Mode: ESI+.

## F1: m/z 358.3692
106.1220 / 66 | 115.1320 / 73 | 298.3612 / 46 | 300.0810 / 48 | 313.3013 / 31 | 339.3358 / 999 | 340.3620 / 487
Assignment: Ion formula probably C22H48NO2+. Retention time: 10.6 min.

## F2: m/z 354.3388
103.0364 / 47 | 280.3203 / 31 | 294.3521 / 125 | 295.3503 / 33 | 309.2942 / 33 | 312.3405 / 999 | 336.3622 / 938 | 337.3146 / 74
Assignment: Ion formula probably C22H44NO2+. This scan alone may not settle the call. Some main peaks are unassigned, so the spectrum may be mixed. Retention time: 10.6 min.

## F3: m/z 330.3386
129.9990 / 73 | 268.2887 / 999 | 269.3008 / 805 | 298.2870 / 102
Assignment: Ion formula probably C20H44NO2+. Some main peaks are unassigned, so the spectrum may be mixed. Retention time: 10.6 min.

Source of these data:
Organism or sample type: Homo sapiens
MS platform: LTQ Orbitrap Velos
Time: 48 h
Strain: HEK293T
Material: cells
Treatment: viral protein M plasmid
Study: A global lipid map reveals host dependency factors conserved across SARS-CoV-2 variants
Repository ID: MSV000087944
